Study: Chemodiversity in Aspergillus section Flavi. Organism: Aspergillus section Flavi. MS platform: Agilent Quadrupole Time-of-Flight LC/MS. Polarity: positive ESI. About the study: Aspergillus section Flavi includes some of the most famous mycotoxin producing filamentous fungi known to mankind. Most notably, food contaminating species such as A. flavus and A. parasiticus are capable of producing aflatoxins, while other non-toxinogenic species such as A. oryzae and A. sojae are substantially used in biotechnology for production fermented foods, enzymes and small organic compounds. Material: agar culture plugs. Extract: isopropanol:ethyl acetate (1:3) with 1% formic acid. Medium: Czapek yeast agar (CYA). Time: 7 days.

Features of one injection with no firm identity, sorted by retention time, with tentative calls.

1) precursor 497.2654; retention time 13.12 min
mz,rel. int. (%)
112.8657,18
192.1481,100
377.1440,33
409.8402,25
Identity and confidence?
Composition C28H42KO5+; not identified further. This ion alone may not settle the call. Some main peaks are unassigned, so the spectrum may be mixed.

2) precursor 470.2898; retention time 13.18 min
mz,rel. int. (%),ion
67.0560,27,
69.0693,26,C5H9+
91.0527,28,
105.0695,29,C8H9+
119.0839,29,
120.0438,82,C7H6NO+
131.0852,77,C10H11+
133.1006,32,C10H13+
145.1010,42,C11H13+
146.0594,40,C9H8NO+
147.1172,34,C11H15+
148.0377,100,
184.1219,27,
210.1264,28,C15H16N+
What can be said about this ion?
Best ion formula, uncertain: C28H40NO5+.

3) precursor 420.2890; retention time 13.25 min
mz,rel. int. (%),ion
69.0702,76,C5H9+
93.0696,74,C7H9+
95.0856,52,C7H11+
105.0706,32,C8H9+
108.0434,36,C6H6NO+
109.0997,69,
120.0437,100,C7H6NO+
129.0692,42,C10H9+
146.0603,68,C9H8NO+
148.0768,29,
196.0757,51,C13H10NO+
198.0901,46,C13H12NO+
226.1224,39,C15H16NO+ (loss of C13H22O)
420.2876,28,precursor
What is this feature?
Best ion formula, uncertain: C28H38NO2+. This scan alone may not settle the call.

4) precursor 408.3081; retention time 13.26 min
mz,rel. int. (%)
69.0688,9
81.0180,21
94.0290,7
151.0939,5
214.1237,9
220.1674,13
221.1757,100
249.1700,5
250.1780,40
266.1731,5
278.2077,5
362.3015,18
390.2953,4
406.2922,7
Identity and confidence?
Losses from the precursor: CH2O2 to 362.3015. Low-mass fragments fit 94.0290 C5H4NO+.

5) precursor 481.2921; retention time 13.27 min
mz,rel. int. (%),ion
46.0650,2,
231.2094,2,C17H27+
273.0748,4,
307.2268,3,C19H31O3+ (loss of C9H11NaO2)
325.2135,18,C20H30NaO2+ (loss of C8H12O3)
355.2247,40,
413.3029,2,
479.0457,2,
481.2939,100,precursor
What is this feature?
Likely formula C28H42O5 ([M+Na]+, ion C28H42NaO5+). This scan alone may not settle the call.
Possible structures for C28H42O5 [M+Na]+ (probability): 29% Chaxine B, CC(C)C(C)C=CC(C)C1CCC2C(=CC(=O)OC3(C)CCC(O)CC3=O)C(=O)CCC21C | 71% other

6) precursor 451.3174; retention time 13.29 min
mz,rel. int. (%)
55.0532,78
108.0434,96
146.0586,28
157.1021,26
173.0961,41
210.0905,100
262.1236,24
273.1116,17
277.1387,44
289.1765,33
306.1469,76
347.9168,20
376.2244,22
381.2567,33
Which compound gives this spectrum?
Composition C28H44NaO3+; not identified further. This ion alone may not settle the call. Some main peaks are unassigned, so the spectrum may be mixed.

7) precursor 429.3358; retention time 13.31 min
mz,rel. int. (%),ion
57.0695,38,C4H9+
69.0695,100,C5H9+
81.0691,14,C6H9+
83.0851,23,C6H11+
95.0844,17,C7H11+
107.0863,16,
123.1161,18,C9H15+
135.1143,12,
159.1162,16,C12H15+
209.1327,12,C16H17+
269.1878,34,
283.2404,24,C21H31+ (loss of C7H14O3)
295.2402,15,
383.3258,14,
What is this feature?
Likely formula C28H44O3 ([M+H]+, ion C28H45O3+).
Possible structures for C28H44O3 [M+H]+ (probability): 4% CC(C)C(C)C=CC(C)C1CCC2C3=CC(O)C45CC(O)CCC4(C)C3(CCC21C)O5 | 4% Ananstrep C, CC(C)C(C)C=CC(C)C1CCC2C3=C(CCC21C)C1(C)CCC(O)CC12OC2C3O | 3% Ergosterol peroxide, CC(C)C(C)C=CC(C)C1CCC2C1(C)CCC1C23C=CC2(CC(O)CCC12C)OO3 | 89% other

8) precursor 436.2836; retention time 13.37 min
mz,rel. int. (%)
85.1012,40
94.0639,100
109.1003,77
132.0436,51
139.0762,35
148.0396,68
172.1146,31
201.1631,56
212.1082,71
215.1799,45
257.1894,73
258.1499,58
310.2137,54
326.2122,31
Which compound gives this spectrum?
Best ion formula, uncertain: C28H38NO3+. This scan alone may not settle the call.

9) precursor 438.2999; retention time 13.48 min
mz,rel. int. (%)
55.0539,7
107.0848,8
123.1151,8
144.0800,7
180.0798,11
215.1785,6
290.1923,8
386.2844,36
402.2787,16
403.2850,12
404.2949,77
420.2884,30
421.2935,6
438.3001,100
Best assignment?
Likely formula C28H39NO3 ([M+H]+, ion C28H40NO3+).

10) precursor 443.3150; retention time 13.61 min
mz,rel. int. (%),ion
57.0696,90,C4H9+
69.0685,74,
81.0692,35,C6H9+
121.0651,95,C8H9O+
175.1113,40,C12H15O+
182.0804,60,
201.0216,12,
207.0980,52,
221.1860,55,
313.2720,59,C19H37O3+ (loss of C9H6O)
337.2128,51,
384.1618,56,
407.2395,18,
425.3053,100,C28H41O3+ (loss of H2O)
Which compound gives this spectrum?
Best ion formula, uncertain: C28H43O4+.

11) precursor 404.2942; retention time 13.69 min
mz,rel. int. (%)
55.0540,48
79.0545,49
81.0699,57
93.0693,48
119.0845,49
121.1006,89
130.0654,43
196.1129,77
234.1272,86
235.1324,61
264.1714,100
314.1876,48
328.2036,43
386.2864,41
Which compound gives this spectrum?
Composition C28H38NO+; not identified further. This scan alone may not settle the call.

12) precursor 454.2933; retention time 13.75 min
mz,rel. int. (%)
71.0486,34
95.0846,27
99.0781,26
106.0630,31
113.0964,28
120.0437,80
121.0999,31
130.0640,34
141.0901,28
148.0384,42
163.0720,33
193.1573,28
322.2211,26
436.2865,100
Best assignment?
Best ion formula, uncertain: C28H40NO4+. This scan alone may not settle the call.

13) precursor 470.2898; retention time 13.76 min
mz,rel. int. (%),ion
85.9958,19,
99.0787,38,
117.0712,26,
120.0438,28,C7H6NO+
127.0757,25,C7H11O2+
158.0620,24,
163.1123,14,C11H15O+
163.1497,19,
185.1323,15,C14H17+
212.1056,16,
223.1686,100,C14H23O2+
350.8298,14,
372.2680,19,C27H34N+ (loss of CH6O5)
434.2691,19,C28H36NO3+ (loss of 2 H2O)
Which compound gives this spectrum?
Best ion formula, uncertain: C28H40NO5+.

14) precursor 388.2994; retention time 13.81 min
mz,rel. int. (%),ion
130.0645,12,C9H8N+
133.0979,1,
144.0793,1,
182.0963,17,C13H12N+
184.1120,2,C13H14N+
188.1494,2,
194.0940,2,
217.1954,3,C16H25+ (loss of C12H13N)
238.1548,1,
304.9717,2,
306.2236,2,
307.9968,1,
347.2632,1,
388.2997,100,precursor
Identity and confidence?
Best ion formula, uncertain: C28H38N+.
Possible structures for C28H37N [M+H]+ (probability): 9% CC1CCC2C(CCC3C2CCC2(C)C(c4ccc5cnccc5c4)CCC32)C1 | 9% CC1CCC2(C)C(CCC3C4CC=C(n5ccc6ccccc65)C4(C)CCC32)C1 | 7% 1-(1-phenyltridecyl)isoquinoline, CCCCCCCCCCCCC(c1ccccc1)c1nccc2ccccc12 | 75% other

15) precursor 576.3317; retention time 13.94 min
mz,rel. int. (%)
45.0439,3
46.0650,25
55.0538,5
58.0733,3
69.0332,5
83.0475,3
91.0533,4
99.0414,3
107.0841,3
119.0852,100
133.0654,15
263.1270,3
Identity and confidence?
Low-mass fragments fit 119.0852 C9H11+, 46.0650 C2H8N+.

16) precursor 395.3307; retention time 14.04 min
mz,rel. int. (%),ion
41.0380,23,C3H5+
55.0540,17,C4H7+
57.0696,19,C4H9+
69.0694,100,C5H9+
81.0696,9,C6H9+
83.0848,11,C6H11+
91.0537,5,C7H7+
95.0848,9,C7H11+
121.1028,4,
131.0842,7,
145.0995,5,
157.0998,9,
183.1151,6,
251.1801,6,
What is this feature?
Likely formula C28H42O ([M+H]+, ion C28H43O+).
Possible structures (probability): 30% CC(C)C(C)C=CC(C)C1CC=C2C3=C(CCC21C)C1(C)CCC(O)CC1=CC3 as [M+H]+ | 8% Cc1c2c(cc3c1CCC1(C)C3CCC1C(C)C=CC(C)C(C)C)CC(O)CC2 as [M+H]+ | 5% Cerevisterol, CC(C)C(C)C=CC(C)C1CCC2C3=CC(O)C4(O)CC(O)CCC4(C)C3CCC21C as [M+H-2H2O]+ | 57% other

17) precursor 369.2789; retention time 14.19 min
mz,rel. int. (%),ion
95.0851,100,C7H11+
105.0691,47,C8H9+
107.0838,57,
139.0737,26,
145.0987,23,
147.1164,32,C11H15+
149.1315,18,C11H17+
161.1324,42,C12H17+
163.1472,35,C12H19+
173.1339,16,
187.1489,34,
230.2044,21,
253.1944,16,C19H25+ (loss of C6H12O2)
369.2805,18,precursor
Annotation?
Best ion formula, uncertain: C25H37O2+.

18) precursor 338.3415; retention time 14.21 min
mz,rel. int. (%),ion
57.0695,43,C4H9+
69.0699,100,C5H9+
71.0854,46,C5H11+
72.0800,25,C4H10N+
81.0688,35,C6H9+
83.0851,45,C6H11+
97.1009,46,C7H13+
100.0751,32,C5H10NO+
111.1162,53,C8H15+
123.1165,61,C9H15+
128.1065,31,C7H14NO+
149.1324,24,C11H17+ (loss of C11H27NO)
201.0732,20,
338.3425,36,precursor
What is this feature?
Likely formula C22H43NO ([M+H]+, ion C22H44NO+).

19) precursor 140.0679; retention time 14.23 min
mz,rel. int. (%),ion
57.9350,33,
65.0386,100,C5H5+ (loss of H6NNaO2)
Identity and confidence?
Likely formula C5H11NO2 ([M+Na]+, ion C5H11NNaO2+). This scan alone may not settle the call.
Possible structures for C5H11NO2 [M+Na]+ (probability): 28% VALINE, CC(C)C(N)C(=O)O | 7% Isovaline, CCC(C)(N)C(=O)O | 5% 4-aminopentanoic acid, CC(N)CCC(=O)O | 60% other

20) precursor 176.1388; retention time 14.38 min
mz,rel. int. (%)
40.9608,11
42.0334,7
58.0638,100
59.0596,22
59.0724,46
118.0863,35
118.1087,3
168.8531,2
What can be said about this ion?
Best ion formula, uncertain: C7H18N3O2+. This scan alone may not settle the call.

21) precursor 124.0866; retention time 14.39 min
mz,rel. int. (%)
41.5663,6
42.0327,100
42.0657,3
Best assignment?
Composition C6H10N3+; not identified further. This scan alone may not settle the call.

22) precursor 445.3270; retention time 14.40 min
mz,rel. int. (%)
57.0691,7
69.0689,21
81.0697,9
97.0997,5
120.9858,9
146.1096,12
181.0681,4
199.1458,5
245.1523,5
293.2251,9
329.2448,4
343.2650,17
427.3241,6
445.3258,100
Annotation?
Low-mass fragments fit 81.0697 C6H9+.

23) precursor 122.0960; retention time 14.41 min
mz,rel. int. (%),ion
41.0378,100,C3H5+ (loss of C5H7N)
41.0671,4,
51.0250,2,
55.0541,30,C4H7+ (loss of C4H5N)
68.0486,64,C4H6N+ (loss of C4H6)
77.0384,99,C6H5+ (loss of C2H7N)
79.0528,48,
90.0452,65,
90.0732,3,
90.0913,3,
106.0628,35,
107.0722,95,C7H9N+•
120.0773,49,
Identity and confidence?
Likely formula C8H11N ([M+H]+, ion C8H12N+).
Possible structures for C8H11N [M+H]+ (probability): 17% 2,4,6-Trimethylpyridine, Cc1cc(C)nc(C)c1 | 6% 2,3,6-trimethylpyridine, Cc1ccc(C)c(C)n1 | 77% other

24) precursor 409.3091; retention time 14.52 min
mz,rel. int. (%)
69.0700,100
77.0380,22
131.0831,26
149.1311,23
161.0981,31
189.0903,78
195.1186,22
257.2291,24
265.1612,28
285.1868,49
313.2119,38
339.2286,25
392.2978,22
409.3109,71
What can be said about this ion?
Best ion formula, uncertain: C28H41O2+.

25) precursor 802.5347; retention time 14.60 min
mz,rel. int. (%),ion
40.9608,6,
83.0851,6,C6H11+
86.0960,41,C5H12N+
97.1005,5,C7H13+
109.1000,7,
121.1020,10,
146.9813,100,C2H5NaO4P+
163.1464,5,
175.1473,4,
437.2023,5,
597.4871,21,C39H65O4+
619.4676,67,
620.4674,4,
743.4571,19,
Annotation?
Likely formula C44H78NO8P ([M+Na]+, ion C44H78NNaO8P+).

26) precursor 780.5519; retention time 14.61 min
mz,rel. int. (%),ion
184.0730,17,C5H15NO4P+
184.2118,1,
780.5554,100,precursor
What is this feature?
Likely formula C44H78NO8P ([M+H]+, ion C44H79NO8P+). This scan alone may not settle the call.

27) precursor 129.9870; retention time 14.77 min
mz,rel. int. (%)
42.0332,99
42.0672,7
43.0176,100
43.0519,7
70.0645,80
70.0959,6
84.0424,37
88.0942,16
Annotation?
No confident match or formula.

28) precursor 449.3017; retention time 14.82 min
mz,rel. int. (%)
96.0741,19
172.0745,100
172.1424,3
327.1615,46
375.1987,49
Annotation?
Best ion formula, uncertain: C26H37N6O+. Some main peaks are unassigned, so the spectrum may be mixed.

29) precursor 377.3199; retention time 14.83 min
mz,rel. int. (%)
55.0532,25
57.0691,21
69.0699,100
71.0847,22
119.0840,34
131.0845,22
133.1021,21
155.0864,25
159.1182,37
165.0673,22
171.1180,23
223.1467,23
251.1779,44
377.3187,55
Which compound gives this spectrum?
Best ion formula, uncertain: C28H41+.
